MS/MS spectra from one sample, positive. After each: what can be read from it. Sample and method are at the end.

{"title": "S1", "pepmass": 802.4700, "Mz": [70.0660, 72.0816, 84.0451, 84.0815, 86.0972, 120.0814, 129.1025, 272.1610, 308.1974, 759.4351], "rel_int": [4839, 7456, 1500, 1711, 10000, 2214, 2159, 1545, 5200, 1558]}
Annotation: Fragments with one fitting formula: 86.0972 C5H12N+, 84.0815 C5H10N+, 84.0451 C4H6NO+, 72.0816 C4H10N+, 70.0660 C4H8N+. It comes off at 7.6 min.

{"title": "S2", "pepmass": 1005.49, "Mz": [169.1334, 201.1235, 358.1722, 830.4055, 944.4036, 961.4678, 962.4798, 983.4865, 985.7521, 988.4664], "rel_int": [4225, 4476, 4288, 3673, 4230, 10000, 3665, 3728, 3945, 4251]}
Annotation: No confident match or formula. It comes off at 7.6 min.

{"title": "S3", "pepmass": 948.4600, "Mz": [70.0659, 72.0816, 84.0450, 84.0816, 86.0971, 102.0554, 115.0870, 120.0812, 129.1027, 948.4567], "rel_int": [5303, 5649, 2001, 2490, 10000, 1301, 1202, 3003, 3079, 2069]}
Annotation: Fragments with one fitting formula: 115.0870 C5H11N2O+, 102.0554 C4H8NO2+, 86.0971 C5H12N+, 84.0816 C5H10N+, 84.0450 C4H6NO+, 72.0816 C4H10N+, 70.0659 C4H8N+. It comes off at 7.6 min.

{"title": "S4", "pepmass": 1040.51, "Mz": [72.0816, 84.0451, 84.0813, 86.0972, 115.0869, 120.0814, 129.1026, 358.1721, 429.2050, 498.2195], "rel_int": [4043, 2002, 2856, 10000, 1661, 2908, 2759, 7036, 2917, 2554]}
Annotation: Likely formula C54H70N8O13 ([M+H]+, ion C54H71N8O13+). What was isolated is the M+1 isotope of that ion. Confidence 0.71. It comes off at 7.6 min.

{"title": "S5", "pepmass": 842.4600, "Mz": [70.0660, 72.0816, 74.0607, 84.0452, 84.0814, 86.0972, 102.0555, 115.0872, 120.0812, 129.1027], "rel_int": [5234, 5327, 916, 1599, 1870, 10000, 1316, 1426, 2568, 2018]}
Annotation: Fragments with one fitting formula: 115.0872 C5H11N2O+, 102.0555 C4H8NO2+, 86.0972 C5H12N+, 84.0814 C5H10N+, 84.0452 C4H6NO+, 74.0607 C3H8NO+, 72.0816 C4H10N+, 70.0660 C4H8N+. It comes off at 7.6 min.

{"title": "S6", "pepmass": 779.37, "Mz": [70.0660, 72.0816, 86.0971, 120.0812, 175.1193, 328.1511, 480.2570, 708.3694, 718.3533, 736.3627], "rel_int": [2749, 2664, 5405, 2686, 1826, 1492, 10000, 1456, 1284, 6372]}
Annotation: Fragments with one fitting formula: 86.0971 C5H12N+, 72.0816 C4H10N+, 70.0660 C4H8N+. It comes off at 7.6 min.

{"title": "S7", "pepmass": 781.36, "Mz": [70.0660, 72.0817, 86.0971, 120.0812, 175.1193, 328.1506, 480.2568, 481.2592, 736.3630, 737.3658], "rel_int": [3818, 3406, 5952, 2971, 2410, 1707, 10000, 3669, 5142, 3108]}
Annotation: Fragments with one fitting formula: 86.0971 C5H12N+, 72.0817 C4H10N+, 70.0660 C4H8N+. It comes off at 7.6 min.

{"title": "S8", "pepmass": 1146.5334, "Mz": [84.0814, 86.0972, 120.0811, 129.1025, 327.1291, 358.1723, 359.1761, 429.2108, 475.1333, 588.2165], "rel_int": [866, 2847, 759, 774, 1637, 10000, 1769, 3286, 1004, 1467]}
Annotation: Fragments with one fitting formula: 86.0972 C5H12N+, 84.0814 C5H10N+. It comes off at 7.6 min.

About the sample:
Source: Nostoc punctiforme
Instrument: Q Exactive
Preparation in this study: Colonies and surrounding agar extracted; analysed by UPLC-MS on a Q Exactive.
Strain: ATCC 29133 (PCC 73102)
Genotype: pks2 knockout
Project: Nostoc punctiforme ATCC 29133
MassIVE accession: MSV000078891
